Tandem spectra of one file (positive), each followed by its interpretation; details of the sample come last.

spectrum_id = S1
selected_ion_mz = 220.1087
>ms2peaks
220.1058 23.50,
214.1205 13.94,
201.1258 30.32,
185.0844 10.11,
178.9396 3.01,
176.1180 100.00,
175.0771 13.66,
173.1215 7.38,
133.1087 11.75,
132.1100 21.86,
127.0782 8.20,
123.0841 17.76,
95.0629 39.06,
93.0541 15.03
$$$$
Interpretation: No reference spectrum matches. Formula: undetermined. Mass differences fit CO2 to 176.1180. Retention time: 0.8 min.

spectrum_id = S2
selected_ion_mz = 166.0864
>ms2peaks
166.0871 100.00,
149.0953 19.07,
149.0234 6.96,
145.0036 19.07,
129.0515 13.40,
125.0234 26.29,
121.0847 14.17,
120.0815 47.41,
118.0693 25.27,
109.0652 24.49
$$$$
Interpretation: C9H12NO2+; most likely C9H11NO2 as [M+H]+. No structure assigned. Retention time: 0.8 min.

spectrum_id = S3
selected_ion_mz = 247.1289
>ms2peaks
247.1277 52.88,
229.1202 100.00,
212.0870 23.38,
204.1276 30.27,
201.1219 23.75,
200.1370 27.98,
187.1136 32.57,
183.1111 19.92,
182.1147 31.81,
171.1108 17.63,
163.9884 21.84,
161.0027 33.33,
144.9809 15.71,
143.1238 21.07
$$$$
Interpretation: Composition C10H19N2O5+; not identified further. A better scan would help confirm this. Retention time: 0.8 min.

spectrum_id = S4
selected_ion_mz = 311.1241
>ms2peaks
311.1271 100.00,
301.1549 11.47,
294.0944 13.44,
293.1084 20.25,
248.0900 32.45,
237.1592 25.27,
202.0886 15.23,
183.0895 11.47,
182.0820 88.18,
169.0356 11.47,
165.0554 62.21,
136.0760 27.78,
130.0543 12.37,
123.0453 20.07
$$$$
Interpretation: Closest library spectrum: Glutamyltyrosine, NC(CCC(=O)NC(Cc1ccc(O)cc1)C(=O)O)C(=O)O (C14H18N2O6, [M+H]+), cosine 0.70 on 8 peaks; too weak to name it. Formula: undetermined. Mass differences fit C5H7NO3 to 182.0820. Retention time: 0.8 min.

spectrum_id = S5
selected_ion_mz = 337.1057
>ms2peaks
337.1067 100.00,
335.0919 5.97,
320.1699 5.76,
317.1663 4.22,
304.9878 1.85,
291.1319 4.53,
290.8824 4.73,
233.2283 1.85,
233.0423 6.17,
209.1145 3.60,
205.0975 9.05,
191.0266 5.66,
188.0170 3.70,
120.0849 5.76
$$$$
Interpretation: Best ion formula, uncertain: C18H18NaO5+. Another ion of the same compound would help confirm this. Retention time: 0.8 min.

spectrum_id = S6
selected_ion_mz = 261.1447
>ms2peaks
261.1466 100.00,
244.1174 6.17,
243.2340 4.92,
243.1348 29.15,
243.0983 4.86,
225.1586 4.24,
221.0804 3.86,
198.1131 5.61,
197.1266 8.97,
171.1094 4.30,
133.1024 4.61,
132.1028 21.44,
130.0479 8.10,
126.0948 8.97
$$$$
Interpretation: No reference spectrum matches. Formula: undetermined. Mass differences fit NH3 to 244.1174, H2O to 243.1348, C5H7NO3 to 132.1028. Fragments with one fitting formula: 132.1028 C6H14NO2+. Retention time: 0.9 min.

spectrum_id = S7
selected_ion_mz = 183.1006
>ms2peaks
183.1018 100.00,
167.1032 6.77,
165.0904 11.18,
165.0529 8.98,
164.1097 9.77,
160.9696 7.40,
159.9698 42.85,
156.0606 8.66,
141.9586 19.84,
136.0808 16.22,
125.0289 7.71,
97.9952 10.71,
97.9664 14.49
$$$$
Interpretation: Best ion formula, uncertain: C10H15O3+. A better scan would help confirm this. Retention time: 0.9 min.

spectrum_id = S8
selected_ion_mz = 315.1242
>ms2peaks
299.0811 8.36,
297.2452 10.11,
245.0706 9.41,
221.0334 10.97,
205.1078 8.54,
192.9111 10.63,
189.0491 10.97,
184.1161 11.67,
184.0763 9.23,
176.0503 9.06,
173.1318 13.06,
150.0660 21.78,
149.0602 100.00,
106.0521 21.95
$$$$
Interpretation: Best ion formula, uncertain: C18H19O5+. A better scan would help confirm this. Retention time: 0.9 min.

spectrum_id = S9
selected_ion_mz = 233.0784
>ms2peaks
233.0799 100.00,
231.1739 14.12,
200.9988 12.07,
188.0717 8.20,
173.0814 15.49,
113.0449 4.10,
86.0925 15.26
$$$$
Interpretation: Composition C11H14NaO4+; not identified further. A better scan would help confirm this. Retention time: 1.1 min.

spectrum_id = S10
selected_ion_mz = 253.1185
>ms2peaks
253.1169 100.00 = C12H17N2O4+ precursor,
236.1128 9.07,
235.1081 16.88 = C12H15N2O3+ (H2O lost),
219.2154 11.60,
219.1418 11.18,
207.1124 17.09 = C11H15N2O2+ (CH2O2 lost),
195.1053 14.34,
166.0847 40.72 = C9H12NO2+ (C3H5NO2 lost),
153.1643 10.97,
149.8356 3.80,
139.9789 8.44,
123.0385 7.17 = C2H7N2O4+,
121.0388 12.66 = C6H5N2O+,
106.0559 27.86
$$$$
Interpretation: Best ion formula, uncertain: C12H17N2O4+. (p = 0.61). Retention time: 1.2 min.

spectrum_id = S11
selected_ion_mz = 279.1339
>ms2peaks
279.1314 100.00 = C14H19N2O4+ precursor,
277.1420 8.03,
263.1028 9.31 = C13H15N2O4+ (CH4 lost),
262.1080 6.26 = C14H16NO4+ (NH3 lost),
257.0863 8.35,
239.1273 9.47 = C13H19O4+ (CN2 lost),
234.1252 7.22,
205.0878 9.63,
199.0328 12.20,
177.1062 8.67,
137.0761 7.54,
136.0775 7.06,
123.0812 10.27 = C8H11O+,
116.0713 39.82 = C5H10NO2+
$$$$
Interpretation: [M+H]+ of C14H18N2O4; a weak lead is tyrosyl-proline, NC(Cc1ccc(O)cc1)C(=O)N1CCCC1C(=O)O or something close to it. (p = 0.51). Retention time: 1.2 min.
Candidates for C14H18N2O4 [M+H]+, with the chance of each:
0.36 tyrosyl-proline, NC(Cc1ccc(O)cc1)C(=O)N1CCCC1C(=O)O
0.64 none of these

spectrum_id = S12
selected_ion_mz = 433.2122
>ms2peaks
414.0791 12.83,
392.9330 11.08,
275.0999 13.99 = C14H15N2O4+,
267.1175 13.42 = C21H15+,
252.0198 10.21,
251.1819 17.49,
239.1388 13.12 = C12H19N2O3+,
235.1220 9.91 = C16H15N2+,
215.1316 16.32,
213.1635 17.79 = C16H21+,
206.1074 16.61,
205.0993 100.00 = C16H13+,
189.0708 18.95,
188.0695 76.95 = C11H10NO2+
$$$$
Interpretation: Best ion formula, uncertain: C26H29N2O4+. A better scan would help confirm this. (p = 0.68). Retention time: 1.3 min.

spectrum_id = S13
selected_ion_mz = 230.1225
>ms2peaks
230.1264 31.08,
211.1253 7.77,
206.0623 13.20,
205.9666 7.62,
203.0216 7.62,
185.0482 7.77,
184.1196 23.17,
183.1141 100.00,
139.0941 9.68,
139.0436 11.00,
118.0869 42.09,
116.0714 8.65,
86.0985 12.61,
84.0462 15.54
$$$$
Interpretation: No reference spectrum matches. Formula: undetermined. Fragments with one fitting formula: 118.0869 C5H12NO2+, 116.0714 C5H10NO2+. Retention time: 1.3 min.

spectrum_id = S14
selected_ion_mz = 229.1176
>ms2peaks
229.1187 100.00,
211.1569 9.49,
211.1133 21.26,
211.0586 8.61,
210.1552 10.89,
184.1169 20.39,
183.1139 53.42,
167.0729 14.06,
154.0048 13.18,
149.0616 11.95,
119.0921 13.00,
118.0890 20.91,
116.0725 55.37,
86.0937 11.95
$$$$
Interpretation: C10H17N2O4+; most likely C10H16N2O4 as [M+H]+. No structure assigned. Retention time: 1.4 min.

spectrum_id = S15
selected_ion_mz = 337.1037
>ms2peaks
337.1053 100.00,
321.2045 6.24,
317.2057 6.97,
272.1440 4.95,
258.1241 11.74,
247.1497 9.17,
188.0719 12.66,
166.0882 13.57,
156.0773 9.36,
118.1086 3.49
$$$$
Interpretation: Best ion formula, uncertain: C18H18NaO5+. Another ion of the same compound would help confirm this. Retention time: 1.4 min.

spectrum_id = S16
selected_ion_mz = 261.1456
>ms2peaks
261.1439 100.00 = C11H21N2O5+ precursor,
259.1295 1.25,
244.1166 11.27 = C11H18NO5+ (NH3 lost),
243.1281 2.74,
242.0862 1.35,
198.1126 4.04 = C10H16NO3+ (CH5NO2 lost),
147.0672 1.40,
133.1044 1.90,
132.1026 31.37 = C6H14NO2+,
130.0539 2.32,
119.9609 1.42,
95.0910 1.84,
86.0968 7.10 = C5H12N+,
84.0429 1.40 = C4H6NO+
$$$$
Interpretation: [M+H]+ of C11H20N2O5; a weak lead is gamma-Glutamylleucine, CC(C)CC(NC(=O)CCC(N)C(=O)O)C(=O)O or something close to it. Likely class: Carboxylic acids and derivatives. (p = 0.64). Retention time: 1.5 min.
Candidates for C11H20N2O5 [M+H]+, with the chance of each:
0.64 gamma-Glutamylleucine, CC(C)CC(NC(=O)CCC(N)C(=O)O)C(=O)O
0.09 gamma-Glu-Ile, CCC(C)C(NC(=O)CCC(N)C(=O)O)C(=O)O
0.27 none of these

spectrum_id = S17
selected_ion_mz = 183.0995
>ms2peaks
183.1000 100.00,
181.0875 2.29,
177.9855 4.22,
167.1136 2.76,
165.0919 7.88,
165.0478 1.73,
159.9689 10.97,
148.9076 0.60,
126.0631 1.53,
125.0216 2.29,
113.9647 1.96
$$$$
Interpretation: Best ion formula, uncertain: C10H15O3+. A better scan would help confirm this. Retention time: 1.5 min.

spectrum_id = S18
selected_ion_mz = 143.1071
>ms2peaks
143.1063 100.00 = C8H15O2+ precursor,
131.9782 14.25,
125.0946 38.82 = C8H13O+ (H2O lost),
118.9582 14.25,
97.1020 14.81 = C7H13+ (CH2O2 lost)
$$$$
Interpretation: C8H15O2+; most likely C8H14O2 as [M+H]+. No structure assigned. (p = 0.78). Retention time: 1.6 min.

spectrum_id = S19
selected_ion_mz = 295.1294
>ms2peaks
295.1291 100.00 = C14H19N2O5+ precursor,
291.0862 15.95,
278.1004 24.21 = C14H16NO5+ (NH3 lost),
277.1224 47.34,
265.2172 16.76,
229.1148 17.29,
197.9950 17.29,
183.0942 14.37,
166.0852 84.86 = C9H12NO2+,
161.1327 23.13 = C12H17+,
121.0374 18.09,
120.0782 20.21,
110.0736 18.88,
86.0947 23.13
$$$$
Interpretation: [M+H]+ of C14H18N2O5; best candidate, uncertain: Glutamylphenylalanine, NC(CCC(=O)NC(Cc1ccccc1)C(=O)O)C(=O)O. (p = 0.58). Retention time: 1.6 min.
Candidates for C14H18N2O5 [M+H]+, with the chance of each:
0.58 Glutamylphenylalanine, NC(CCC(=O)NC(Cc1ccccc1)C(=O)O)C(=O)O
0.05 CC(=O)NC(CO)C(=O)NC(Cc1ccccc1)C(=O)O
0.37 none of these

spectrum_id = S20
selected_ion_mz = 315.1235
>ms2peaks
313.1909 9.20,
296.0267 7.12,
281.1660 10.07,
279.1159 9.20,
263.1583 6.08,
255.0707 12.33,
251.0637 13.20,
227.0856 6.42,
209.0814 14.23 = C11H13O4+,
181.1082 9.20,
150.0665 9.72,
149.0586 100.00 = C9H9O2+,
149.0269 10.42,
105.0325 7.98 = C7H5O+
$$$$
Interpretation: [M+H]+ of C18H18O5; best candidate, uncertain: Diethylene glycol dibenzoate, O=C(OCCOCCOC(=O)c1ccccc1)c1ccccc1. (p = 0.52). Retention time: 1.7 min.
Candidates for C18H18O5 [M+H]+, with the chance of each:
0.52 Diethylene glycol dibenzoate, O=C(OCCOCCOC(=O)c1ccccc1)c1ccccc1
0.48 none of these

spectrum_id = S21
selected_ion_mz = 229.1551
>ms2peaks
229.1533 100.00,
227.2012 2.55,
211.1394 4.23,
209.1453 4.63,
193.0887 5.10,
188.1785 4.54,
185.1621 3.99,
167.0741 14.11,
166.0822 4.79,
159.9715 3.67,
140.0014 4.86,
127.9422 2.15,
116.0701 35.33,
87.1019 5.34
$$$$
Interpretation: Composition C11H21N2O3+; not identified further. A better scan would help confirm this. Retention time: 1.8 min.

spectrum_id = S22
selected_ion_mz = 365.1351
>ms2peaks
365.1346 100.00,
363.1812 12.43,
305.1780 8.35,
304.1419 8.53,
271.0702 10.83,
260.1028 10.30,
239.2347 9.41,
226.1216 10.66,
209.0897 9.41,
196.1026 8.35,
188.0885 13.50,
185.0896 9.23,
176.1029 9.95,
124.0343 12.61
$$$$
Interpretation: Best ion formula, uncertain: C20H22NaO5+. Another ion of the same compound would help confirm this. Retention time: 1.9 min.

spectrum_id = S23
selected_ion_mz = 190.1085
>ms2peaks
190.1072 37.55 = C8H16NO4+ precursor,
173.0923 5.86,
172.0937 12.18,
156.0391 5.39,
150.9804 4.65,
145.1064 16.26,
144.9823 4.37,
144.1017 100.00 = C7H14NO2+ (CH2O2 lost),
141.1075 3.90,
137.0931 6.69,
127.0675 7.53,
118.0851 6.60 = C5H12NO2+ (C3H4O2 lost),
115.1133 6.79,
103.9534 5.30
$$$$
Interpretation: Best ion formula, uncertain: C8H16NO4+. A better scan would help confirm this. (p = 0.88). Retention time: 1.9 min.

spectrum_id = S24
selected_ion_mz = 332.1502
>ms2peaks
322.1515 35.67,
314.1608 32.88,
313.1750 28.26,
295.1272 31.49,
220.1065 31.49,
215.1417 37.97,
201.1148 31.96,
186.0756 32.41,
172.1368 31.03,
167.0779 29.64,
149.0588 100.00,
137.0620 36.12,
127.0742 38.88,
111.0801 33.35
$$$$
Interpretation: Best ion formula, uncertain: C18H22NO5+. A better scan would help confirm this. Retention time: 1.9 min.

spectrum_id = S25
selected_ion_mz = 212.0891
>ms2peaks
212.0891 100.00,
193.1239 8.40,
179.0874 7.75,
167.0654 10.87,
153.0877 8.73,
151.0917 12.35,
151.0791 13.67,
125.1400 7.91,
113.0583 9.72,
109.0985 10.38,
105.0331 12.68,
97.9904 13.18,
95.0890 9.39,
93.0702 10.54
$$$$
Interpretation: Best ion formula, uncertain: C8H15NNaO4+. A better scan would help confirm this. Retention time: 1.9 min.

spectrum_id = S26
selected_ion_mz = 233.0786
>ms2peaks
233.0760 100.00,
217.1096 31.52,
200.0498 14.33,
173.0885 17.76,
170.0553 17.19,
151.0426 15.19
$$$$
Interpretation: Best ion formula, uncertain: C11H14NaO4+. A better scan would help confirm this. Retention time: 2.0 min.

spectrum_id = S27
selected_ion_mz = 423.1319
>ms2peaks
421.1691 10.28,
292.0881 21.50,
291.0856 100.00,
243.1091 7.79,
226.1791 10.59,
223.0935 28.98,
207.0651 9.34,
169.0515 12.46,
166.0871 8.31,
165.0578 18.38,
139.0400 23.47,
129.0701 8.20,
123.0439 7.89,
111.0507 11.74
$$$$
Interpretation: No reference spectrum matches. Ranked ion formulas (unconfirmed): C18H23N4O6S+ (84% of fragment height). Fragments with one fitting formula: 129.0701 C10H9+. Retention time: 2.0 min.

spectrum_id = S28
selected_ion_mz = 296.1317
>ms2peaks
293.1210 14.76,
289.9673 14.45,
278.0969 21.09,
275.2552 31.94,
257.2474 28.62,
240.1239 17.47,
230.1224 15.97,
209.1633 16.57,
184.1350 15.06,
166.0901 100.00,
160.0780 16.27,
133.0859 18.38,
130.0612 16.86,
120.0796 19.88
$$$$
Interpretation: Best ion formula, uncertain: C15H22NO3S+. A better scan would help confirm this. Retention time: 2.0 min.

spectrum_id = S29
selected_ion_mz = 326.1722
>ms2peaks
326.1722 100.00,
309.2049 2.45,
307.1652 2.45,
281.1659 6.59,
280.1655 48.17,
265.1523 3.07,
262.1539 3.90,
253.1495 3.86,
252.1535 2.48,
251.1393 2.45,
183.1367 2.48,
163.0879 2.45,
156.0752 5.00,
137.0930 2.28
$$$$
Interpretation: Best ion formula, uncertain: C20H24NO3+. A better scan would help confirm this. Retention time: 2.0 min.

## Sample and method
Organism: Homo sapiens
Mass spectrometer: maXis
Preparation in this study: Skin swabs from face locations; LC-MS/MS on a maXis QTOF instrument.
This injection: material: facial skin swab; treatment: no cleanser (washout, water only)
Dataset: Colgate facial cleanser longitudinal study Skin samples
